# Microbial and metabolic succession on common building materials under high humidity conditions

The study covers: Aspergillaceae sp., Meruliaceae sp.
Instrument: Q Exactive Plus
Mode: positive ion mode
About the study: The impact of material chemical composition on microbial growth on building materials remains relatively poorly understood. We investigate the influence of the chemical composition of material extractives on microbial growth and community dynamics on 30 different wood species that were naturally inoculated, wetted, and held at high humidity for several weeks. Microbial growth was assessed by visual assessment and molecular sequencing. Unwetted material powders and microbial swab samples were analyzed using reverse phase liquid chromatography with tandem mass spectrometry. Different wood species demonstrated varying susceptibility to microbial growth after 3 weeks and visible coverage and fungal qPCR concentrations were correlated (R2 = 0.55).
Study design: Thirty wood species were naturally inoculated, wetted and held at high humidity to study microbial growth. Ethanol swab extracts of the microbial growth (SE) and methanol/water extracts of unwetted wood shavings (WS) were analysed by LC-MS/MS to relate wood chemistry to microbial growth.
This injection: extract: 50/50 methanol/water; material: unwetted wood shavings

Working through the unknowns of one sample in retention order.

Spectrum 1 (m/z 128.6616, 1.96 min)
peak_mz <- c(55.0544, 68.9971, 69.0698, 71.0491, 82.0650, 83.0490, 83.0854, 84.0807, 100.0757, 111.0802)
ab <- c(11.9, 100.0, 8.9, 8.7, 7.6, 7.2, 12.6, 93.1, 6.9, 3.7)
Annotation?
No confident formula. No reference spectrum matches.

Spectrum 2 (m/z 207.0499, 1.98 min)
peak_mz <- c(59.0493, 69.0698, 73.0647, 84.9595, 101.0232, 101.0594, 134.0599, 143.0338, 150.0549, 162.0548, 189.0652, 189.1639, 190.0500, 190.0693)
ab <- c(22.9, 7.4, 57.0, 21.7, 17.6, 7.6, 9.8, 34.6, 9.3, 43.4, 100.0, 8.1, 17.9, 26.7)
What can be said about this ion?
Ion formula probably C7H11O7+. The call may need more than this one scan. Some main peaks are unassigned, so the spectrum may be mixed.

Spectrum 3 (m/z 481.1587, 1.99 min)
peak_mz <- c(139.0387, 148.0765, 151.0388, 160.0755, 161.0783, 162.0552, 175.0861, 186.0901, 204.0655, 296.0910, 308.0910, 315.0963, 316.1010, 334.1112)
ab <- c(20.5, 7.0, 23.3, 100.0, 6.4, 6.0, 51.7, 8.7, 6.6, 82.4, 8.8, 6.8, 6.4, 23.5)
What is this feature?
Fragments with one fitting formula: 139.0387 C7H7O3+. Tentative formulas, best first: C17H29N4O10S+ 0.17. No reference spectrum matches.

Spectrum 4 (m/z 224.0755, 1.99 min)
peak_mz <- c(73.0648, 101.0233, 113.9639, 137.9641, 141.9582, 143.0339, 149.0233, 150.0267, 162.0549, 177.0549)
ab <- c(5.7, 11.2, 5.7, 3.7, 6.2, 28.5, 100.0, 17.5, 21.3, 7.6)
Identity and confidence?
Fragments with one fitting formula: 101.0233 C4H5O3+, 73.0648 C4H9O+. No confident formula. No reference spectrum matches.

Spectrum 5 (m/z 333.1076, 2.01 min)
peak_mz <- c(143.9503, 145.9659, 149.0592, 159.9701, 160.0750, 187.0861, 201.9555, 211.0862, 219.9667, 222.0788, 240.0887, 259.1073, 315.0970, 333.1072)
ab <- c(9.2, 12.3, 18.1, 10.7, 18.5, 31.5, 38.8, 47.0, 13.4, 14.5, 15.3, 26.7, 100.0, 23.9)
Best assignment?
Ion formula probably C16H17N2O6+. Confidence 0.54.
Assigned peaks: 149.0592: C9H9O2+; 160.0750: C10H10NO+; 187.0861: C11H11N2O+; 211.0862: C13H11N2O+; 222.0788: C14H10N2O+•; 240.0887: C14H12N2O2+•; 259.1073: C14H15N2O3+ loss of C2H2O3; 315.0970: C16H15N2O5+ loss of H2O; 333.1072: C16H17N2O6+ precursor

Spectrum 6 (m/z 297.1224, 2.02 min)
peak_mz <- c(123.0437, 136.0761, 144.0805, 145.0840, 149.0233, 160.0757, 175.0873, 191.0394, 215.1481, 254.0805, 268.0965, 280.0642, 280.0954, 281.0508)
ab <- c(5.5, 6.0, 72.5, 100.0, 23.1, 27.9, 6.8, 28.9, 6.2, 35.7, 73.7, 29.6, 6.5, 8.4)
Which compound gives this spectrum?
Fragments with one fitting formula: 144.0805 C10H10N+, 136.0761 C8H10NO+. No confident formula. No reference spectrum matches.

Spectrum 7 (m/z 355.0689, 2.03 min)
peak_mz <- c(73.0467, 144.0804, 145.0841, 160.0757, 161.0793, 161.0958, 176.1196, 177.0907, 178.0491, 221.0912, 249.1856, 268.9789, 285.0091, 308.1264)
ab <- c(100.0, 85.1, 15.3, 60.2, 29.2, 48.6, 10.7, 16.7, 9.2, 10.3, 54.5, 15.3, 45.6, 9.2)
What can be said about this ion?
Likely siloxane background ion. Confidence 0.95.

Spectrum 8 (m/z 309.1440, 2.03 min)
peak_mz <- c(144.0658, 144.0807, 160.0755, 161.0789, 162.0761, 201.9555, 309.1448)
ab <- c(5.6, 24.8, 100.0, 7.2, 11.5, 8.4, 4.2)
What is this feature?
Tentative formulas, best first: C15H21N2O5+ 0.83. Top candidate: [M+H]+ of C15H20N2O5. Assuming C15H21N2O5+: main product ions: 162.0761 C6H12NO4+, 160.0755 C10H10NO+, 144.0807 C10H10N+, 144.0658 C6H10NO3+. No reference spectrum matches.

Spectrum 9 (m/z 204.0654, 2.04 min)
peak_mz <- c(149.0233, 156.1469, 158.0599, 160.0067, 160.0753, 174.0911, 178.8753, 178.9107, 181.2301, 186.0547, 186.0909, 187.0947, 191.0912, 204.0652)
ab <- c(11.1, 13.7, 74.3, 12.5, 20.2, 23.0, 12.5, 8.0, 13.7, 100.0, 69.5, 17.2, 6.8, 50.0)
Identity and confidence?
Likely formula C11H9NO3 ([M+H]+, ion C11H10NO3+). Confidence 0.81.
Assigned peaks: 149.0233: C8H5O3+ loss of C3H5N; 158.0599: C10H8NO+ loss of CH2O2; 160.0753: C10H10NO+ loss of CO2; 186.0547: C11H8NO2+ loss of H2O; 204.0652: C11H10NO3+ precursor

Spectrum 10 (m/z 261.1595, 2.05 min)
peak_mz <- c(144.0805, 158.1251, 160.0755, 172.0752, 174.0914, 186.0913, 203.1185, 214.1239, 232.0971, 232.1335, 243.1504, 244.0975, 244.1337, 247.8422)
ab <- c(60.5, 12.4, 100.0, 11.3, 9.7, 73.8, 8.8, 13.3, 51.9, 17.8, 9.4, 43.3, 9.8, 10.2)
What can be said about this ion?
Likely formula C15H20N2O2 ([M+H]+, ion C15H21N2O2+). Confidence 0.80.
Assigned peaks: 144.0805: C10H10N+; 160.0755: C10H10NO+; 172.0752: C11H10NO+ loss of C4H11NO; 174.0914: C11H12NO+ loss of C4H9NO; 186.0913: C12H12NO+ loss of C3H9NO; 203.1185: C12H15N2O+ loss of C3H6O; 232.1335: C14H18NO2+ loss of CH3N; 244.1337: C15H18NO2+ loss of NH3

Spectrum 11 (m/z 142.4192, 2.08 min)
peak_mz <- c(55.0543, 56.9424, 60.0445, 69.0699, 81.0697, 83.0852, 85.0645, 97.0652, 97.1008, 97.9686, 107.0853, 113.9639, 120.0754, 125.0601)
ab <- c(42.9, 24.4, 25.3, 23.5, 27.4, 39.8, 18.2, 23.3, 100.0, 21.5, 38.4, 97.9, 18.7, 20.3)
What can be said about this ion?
No confident formula. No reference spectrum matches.

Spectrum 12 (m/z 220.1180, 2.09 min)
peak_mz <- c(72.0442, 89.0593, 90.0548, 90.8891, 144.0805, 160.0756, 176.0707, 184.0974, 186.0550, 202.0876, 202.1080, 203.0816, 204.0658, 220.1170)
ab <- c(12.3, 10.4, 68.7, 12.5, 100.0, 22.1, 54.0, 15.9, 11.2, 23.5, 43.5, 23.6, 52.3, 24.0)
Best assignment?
Ion formula probably C9H18NO5+. Some main peaks are unassigned, so the spectrum may be mixed.

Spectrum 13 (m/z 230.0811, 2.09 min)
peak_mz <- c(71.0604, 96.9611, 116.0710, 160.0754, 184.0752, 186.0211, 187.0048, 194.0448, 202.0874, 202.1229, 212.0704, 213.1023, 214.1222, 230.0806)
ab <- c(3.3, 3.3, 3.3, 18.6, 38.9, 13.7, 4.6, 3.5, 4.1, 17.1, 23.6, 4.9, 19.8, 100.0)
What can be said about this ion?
Losses from the precursor: H2O to 212.0704, CO to 202.0874, CH2O2 to 184.0752. Fragments with one fitting formula: 116.0710 C5H10NO2+, 71.0604 C3H7N2+. No confident formula. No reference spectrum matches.

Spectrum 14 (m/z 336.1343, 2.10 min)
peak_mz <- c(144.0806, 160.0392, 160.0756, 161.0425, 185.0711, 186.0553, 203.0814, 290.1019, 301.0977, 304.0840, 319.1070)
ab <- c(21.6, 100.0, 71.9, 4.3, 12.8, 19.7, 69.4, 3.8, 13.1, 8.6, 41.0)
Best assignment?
Losses from the precursor: NH3 to 319.1070, H2O + NH3 to 301.0977. Tentative formulas, best first: C19H18N3O3+ 0.90. Top candidate: [M+H]+ of C19H17N3O3. Assuming C19H18N3O3+: assigned ions: 319.1070 C19H15N2O3+, 301.0977 C19H13N2O2+, 203.0814 C11H11N2O2+, 186.0553 C11H8NO2+, 185.0711 C11H9N2O+, 160.0756 C10H10NO+, 160.0392 C9H6NO2+, 144.0806 C10H10N+. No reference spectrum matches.

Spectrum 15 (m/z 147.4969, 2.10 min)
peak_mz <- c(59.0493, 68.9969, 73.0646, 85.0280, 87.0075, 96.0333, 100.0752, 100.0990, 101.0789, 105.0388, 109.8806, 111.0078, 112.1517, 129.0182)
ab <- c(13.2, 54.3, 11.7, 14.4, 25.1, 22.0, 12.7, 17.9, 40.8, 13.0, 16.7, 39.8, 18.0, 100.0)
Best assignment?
No confident formula. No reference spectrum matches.

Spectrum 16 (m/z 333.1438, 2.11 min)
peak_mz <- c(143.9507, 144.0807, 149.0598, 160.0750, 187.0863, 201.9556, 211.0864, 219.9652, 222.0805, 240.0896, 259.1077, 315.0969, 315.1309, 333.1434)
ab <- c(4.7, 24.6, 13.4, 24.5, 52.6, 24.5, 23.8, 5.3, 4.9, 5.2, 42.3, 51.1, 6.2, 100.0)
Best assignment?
Ion formula probably C17H21N2O5+. Confidence 0.54.
Assigned peaks: 144.0807: C10H10N+; 149.0598: C9H9O2+; 160.0750: C10H10NO+; 187.0863: C11H11N2O+; 211.0864: C13H11N2O+; 259.1077: C14H15N2O3+ loss of C3H6O2; 333.1434: C17H21N2O5+ precursor
Chance of each structure for C17H20N2O5 [M+H]+: Boc-Trp(For)-OH, CC(C)(C)OC(=O)NC(Cc1cn(C=O)c2ccccc12)C(=O)O (20%); CCOC(=O)C(CC)c1cc2n(c(=O)c1C#N)CCC21OCCO1 (13%); CCOC(=O)Cc1cccc2[nH]cc(CC(=NO)C(=O)OCC)c12 (3%); something else (64%)

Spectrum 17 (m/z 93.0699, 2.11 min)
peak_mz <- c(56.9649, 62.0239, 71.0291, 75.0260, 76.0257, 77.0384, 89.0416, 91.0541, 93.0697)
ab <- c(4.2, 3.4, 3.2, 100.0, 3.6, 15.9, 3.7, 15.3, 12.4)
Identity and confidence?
Composition C7H9+; not identified further. Some main peaks are unassigned, so the spectrum may be mixed.

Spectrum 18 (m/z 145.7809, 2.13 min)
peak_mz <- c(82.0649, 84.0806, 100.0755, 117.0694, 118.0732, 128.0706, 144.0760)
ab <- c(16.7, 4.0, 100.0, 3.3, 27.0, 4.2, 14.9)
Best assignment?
No confident formula. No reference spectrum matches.

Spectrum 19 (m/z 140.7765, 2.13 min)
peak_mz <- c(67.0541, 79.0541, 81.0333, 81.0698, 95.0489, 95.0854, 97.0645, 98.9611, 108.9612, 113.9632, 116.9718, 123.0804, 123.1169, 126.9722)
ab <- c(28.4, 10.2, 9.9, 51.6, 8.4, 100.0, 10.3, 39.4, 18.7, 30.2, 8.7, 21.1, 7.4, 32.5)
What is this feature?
No confident formula. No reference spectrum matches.

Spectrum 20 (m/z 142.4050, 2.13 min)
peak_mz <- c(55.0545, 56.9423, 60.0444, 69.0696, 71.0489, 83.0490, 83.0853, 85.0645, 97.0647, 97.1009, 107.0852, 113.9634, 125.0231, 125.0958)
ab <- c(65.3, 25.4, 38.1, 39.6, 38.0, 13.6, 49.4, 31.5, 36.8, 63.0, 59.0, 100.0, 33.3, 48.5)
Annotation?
No confident formula. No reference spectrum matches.

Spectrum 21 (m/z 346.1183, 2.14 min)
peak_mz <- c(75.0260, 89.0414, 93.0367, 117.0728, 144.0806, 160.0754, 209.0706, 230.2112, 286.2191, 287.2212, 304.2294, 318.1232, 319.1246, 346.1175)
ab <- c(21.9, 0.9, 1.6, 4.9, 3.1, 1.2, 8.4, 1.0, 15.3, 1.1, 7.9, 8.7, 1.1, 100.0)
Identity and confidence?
Losses from the precursor: CO to 318.1232. Fragments with one fitting formula: 144.0806 C10H10N+. No confident formula. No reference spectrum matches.

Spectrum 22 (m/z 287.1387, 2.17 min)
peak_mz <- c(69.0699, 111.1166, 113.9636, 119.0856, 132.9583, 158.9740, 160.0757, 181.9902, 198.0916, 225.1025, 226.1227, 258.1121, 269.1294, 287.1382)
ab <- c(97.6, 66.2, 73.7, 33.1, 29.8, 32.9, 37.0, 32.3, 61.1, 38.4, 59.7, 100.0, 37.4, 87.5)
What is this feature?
Likely formula C16H18N2O3 ([M+H]+, ion C16H19N2O3+). Confidence 0.85.
Assigned peaks: 69.0699: C5H9+; 111.1166: C8H15+; 119.0856: C9H11+; 160.0757: C10H10NO+; 198.0916: C13H12NO+ loss of C3H7NO2; 225.1025: C14H13N2O+ loss of C2H6O2; 226.1227: C15H16NO+ loss of CH3NO2; 258.1121: C15H16NO3+ loss of CH3N; 269.1294: C16H17N2O2+ loss of H2O; 287.1382: C16H19N2O3+ precursor

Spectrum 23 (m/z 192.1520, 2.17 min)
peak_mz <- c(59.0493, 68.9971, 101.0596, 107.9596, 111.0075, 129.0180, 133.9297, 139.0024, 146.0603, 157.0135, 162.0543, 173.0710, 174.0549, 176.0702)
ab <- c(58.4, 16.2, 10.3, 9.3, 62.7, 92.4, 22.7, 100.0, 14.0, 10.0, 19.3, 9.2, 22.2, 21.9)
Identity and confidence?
No confident formula. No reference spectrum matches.

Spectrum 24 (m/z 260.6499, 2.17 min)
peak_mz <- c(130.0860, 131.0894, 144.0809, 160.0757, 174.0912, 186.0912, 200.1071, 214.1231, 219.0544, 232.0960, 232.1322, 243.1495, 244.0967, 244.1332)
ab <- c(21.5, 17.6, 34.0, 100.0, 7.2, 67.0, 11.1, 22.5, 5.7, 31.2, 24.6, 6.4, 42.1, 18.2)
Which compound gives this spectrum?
No confident formula. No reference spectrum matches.

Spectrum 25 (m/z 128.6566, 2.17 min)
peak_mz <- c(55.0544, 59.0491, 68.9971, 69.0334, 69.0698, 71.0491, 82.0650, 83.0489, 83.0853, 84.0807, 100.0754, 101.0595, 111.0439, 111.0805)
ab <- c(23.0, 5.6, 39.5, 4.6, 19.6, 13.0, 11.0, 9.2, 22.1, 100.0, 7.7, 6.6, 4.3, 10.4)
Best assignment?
No confident formula. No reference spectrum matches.

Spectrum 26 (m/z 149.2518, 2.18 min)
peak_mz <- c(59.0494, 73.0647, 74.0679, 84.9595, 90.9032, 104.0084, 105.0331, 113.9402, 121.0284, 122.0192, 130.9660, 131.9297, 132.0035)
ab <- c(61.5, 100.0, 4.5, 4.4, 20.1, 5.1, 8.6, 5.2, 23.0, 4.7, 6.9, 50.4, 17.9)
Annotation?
No confident formula. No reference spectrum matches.

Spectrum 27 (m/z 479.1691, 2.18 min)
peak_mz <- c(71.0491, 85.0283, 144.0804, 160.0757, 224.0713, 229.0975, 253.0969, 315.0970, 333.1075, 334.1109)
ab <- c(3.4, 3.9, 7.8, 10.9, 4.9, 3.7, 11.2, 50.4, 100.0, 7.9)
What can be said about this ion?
Fragments with one fitting formula: 144.0804 C10H10N+. Tentative formulas, best first: C19H31N2O10S+ 0.11. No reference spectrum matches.

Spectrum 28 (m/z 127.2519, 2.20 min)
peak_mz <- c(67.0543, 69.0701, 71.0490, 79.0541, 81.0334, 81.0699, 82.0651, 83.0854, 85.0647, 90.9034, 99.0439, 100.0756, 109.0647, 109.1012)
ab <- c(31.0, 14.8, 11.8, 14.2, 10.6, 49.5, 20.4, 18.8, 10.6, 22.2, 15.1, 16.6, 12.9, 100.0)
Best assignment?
No confident formula. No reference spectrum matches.

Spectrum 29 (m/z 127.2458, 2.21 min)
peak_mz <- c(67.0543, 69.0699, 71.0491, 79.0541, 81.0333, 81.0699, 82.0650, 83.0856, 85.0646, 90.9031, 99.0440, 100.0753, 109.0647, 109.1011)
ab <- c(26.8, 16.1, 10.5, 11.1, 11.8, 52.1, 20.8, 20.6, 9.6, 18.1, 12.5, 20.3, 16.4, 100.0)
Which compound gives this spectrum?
No confident formula. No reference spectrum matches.
